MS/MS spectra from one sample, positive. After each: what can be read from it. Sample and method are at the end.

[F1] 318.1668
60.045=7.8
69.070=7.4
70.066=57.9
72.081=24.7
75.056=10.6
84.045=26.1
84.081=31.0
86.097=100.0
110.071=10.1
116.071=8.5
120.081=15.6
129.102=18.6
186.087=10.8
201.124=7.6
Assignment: C13H24N3O6+; most likely C13H23N3O6 as [M+H]+. No structure assigned. Estimated probability 0.88. Observed at 58 s.
Annotated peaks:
  60.045 C2H6NO+
  69.070 C5H9+
  70.066 C4H8N+
  72.081 C4H10N+
  75.056 C2H7N2O+
  84.045 C4H6NO+
  84.081 C5H10N+
  86.097 C5H12N+
  110.071 C5H8N3+
  116.071 C5H10NO2+
  120.081 C8H10N+
  129.102 C6H13N2O+
  186.087 C7H12N3O3+
  201.124 C9H17N2O3+

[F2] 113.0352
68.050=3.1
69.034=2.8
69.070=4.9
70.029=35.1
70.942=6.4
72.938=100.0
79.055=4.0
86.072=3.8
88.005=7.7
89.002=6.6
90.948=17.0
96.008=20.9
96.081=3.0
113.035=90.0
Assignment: The ion is C4H5N2O2+. A better scan would help confirm this. Observed at 54 s.

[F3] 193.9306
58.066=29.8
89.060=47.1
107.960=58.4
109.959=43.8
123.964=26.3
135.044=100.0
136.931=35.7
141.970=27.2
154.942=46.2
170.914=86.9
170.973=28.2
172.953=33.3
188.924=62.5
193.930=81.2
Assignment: Likely inorganic or metal-containing ion. A better scan would help confirm this. Estimated probability 0.78. Observed at 55 s.

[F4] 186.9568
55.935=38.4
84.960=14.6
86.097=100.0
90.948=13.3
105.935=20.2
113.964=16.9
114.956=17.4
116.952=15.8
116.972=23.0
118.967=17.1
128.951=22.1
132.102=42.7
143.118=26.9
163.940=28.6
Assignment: Likely inorganic or metal-containing ion. Estimated probability 0.80. Observed at 55 s.

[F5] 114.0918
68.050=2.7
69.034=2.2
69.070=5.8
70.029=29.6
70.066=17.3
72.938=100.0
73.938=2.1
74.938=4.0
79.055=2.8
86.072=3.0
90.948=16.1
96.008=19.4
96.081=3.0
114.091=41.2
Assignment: C6H12NO+; most likely C6H11NO as [M+H]+. No structure assigned. Observed at 58 s.

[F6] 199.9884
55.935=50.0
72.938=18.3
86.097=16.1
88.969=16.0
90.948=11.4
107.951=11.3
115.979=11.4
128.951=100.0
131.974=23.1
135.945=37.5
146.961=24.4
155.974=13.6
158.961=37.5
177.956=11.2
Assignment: Likely inorganic or metal-containing ion. Estimated probability 0.80. Observed at 57 s.

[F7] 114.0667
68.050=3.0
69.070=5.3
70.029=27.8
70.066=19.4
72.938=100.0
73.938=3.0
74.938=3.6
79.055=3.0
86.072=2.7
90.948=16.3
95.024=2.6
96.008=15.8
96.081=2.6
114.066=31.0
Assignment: Tentative composition C4H8N3O+. Observed at 57 s.

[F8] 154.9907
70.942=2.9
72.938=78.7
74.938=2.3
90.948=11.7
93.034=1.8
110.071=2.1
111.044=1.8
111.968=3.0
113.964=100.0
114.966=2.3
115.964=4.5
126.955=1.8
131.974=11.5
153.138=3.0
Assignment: Likely inorganic or metal-containing ion. Estimated probability 0.80. Observed at 54 s.

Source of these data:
MS platform: Q Exactive Plus
Method: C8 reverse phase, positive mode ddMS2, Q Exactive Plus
Run type: pooled QC
Study: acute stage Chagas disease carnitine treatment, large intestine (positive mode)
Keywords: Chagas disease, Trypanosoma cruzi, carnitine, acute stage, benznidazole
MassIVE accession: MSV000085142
